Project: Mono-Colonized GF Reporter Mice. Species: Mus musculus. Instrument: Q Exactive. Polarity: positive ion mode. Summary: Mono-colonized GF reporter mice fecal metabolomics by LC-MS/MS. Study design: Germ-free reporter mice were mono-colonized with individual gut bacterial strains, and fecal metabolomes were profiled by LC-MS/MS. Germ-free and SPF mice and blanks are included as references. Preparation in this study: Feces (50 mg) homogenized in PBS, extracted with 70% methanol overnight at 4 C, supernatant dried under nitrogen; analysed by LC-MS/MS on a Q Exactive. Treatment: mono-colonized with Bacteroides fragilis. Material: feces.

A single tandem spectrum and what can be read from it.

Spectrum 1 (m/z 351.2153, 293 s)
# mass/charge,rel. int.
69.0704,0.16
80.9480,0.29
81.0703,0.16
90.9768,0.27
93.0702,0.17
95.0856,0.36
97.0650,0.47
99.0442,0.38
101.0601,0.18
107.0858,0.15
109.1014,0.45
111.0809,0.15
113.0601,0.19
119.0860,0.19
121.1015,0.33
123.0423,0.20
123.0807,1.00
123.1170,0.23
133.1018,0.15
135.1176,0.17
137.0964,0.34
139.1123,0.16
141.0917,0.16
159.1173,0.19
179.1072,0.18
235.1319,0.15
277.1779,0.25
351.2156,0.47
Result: Tentative composition C18H32NaO5+. Another ion of the same compound would help confirm this.
Peak formulas, by exact mass: 69.0704 C5H9+; 81.0703 C6H9+; 93.0702 C7H9+; 95.0856 C7H11+; 97.0650 C6H9O+; 99.0442 C5H7O2+; 101.0601 C5H9O2+; 107.0858 C8H11+; 109.1014 C8H13+; 111.0809 C7H11O+; 113.0601 C6H9O2+; 119.0860 C9H11+; 123.0423 C5H8NaO2+; 123.1170 C9H15+; 133.1018 C10H13+; 135.1176 C10H15+; 139.1123 C9H15O+; 141.0917 C8H13O2+; 159.1173 C12H15+; 179.1072 C11H15O2+; 235.1319 C12H20NaO3+; 277.1779 C15H26NaO3+ (C3H6O2 lost); 351.2156 precursor
